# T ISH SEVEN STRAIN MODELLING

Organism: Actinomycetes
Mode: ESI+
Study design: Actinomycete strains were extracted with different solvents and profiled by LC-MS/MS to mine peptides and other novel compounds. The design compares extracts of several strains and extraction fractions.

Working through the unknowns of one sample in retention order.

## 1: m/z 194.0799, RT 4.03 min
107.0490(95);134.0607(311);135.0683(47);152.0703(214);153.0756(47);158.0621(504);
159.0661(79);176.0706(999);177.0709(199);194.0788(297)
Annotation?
Best ion formula, uncertain: C10H12NO3+.
Assigned peaks: 107.0490 C7H7O+ loss of C3H5NO2 | 134.0607 C8H8NO+ loss of C2H4O2 | 152.0703 C8H10NO2+ loss of C2H2O | 176.0706 C10H10NO2+ loss of H2O | 194.0788 C10H12NO3+ (precursor)

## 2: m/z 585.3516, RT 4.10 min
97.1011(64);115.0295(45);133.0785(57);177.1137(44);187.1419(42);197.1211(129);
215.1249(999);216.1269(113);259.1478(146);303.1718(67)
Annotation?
Best ion formula, uncertain: C27H53O13+. This scan alone may not settle the call. Some main peaks are unassigned, so the spectrum may be mixed.

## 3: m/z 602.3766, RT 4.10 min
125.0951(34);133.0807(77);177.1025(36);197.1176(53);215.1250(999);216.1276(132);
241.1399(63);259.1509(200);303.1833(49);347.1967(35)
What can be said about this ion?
Ion formula C27H56NO13+; adduct and structure open. This scan alone may not settle the call. Some main peaks are unassigned, so the spectrum may be mixed.

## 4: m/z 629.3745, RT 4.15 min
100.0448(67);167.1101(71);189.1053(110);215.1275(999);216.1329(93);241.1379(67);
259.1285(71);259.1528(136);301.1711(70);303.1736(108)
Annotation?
C29H57O14+; most likely C29H56O14 as [M+H]+. No structure assigned. This scan alone may not settle the call.
Assigned peaks: 215.1275 C11H19O4+ | 259.1528 C13H23O5+ | 303.1736 C22H23O+
Ranked candidates for C29H56O14 [M+H]+: 0.12 O=C(O)CCCCCCCC(=O)OCCOCCOCCOCCOCCOCCOCCOCCOCCOCCO (in silico) | 0.03 O=C(CCCCCCCC(=O)OCCOCCOCCOCCOCCO)OCCOCCOCCOCCOCCO (in silico) | 0.03 O=C(CCCCCCCC(=O)OCCOCCOCCOCCOCCOCCO)OCCOCCOCCOCCO (in silico) | 0.82 other

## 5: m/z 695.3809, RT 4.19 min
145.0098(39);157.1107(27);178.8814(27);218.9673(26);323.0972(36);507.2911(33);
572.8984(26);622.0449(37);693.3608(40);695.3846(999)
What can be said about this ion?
Ion formula C31H60NaO15+; adduct and structure open. Another ion of the same compound would help confirm this.

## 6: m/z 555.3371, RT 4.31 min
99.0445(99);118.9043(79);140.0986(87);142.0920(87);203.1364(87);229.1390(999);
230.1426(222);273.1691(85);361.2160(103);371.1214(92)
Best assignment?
Ion formula C26H51O12+; adduct and structure open. This scan alone may not settle the call. Some main peaks are unassigned, so the spectrum may be mixed.

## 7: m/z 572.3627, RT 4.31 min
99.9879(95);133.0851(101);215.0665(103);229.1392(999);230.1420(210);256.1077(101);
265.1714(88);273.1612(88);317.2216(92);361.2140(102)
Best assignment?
Ion formula C26H54NO12+; adduct and structure open. This scan alone may not settle the call. Some main peaks are unassigned, so the spectrum may be mixed.

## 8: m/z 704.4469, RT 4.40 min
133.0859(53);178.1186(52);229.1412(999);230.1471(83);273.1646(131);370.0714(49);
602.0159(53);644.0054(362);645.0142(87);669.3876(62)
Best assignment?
C32H66NO15+; most likely C32H62O15 as [M+NH4]+. No structure assigned. This scan alone may not settle the call.
Assigned peaks: 133.0859 C6H13O3+ | 229.1412 C12H21O4+ | 273.1646 C21H21+
Ranked candidates for C32H62O15 [M+NH4]+: 0.10 O=C(O)CCCCCCCCC(=O)OCCOCCOCCOCCOCCOCCOCCOCCOCCOCCOCCO (in silico) | 0.03 O=C(CCCCCCCCC(=O)OCCOCCOCCOCCOCCOCCO)OCCOCCOCCOCCOCCO (in silico) | 0.87 other
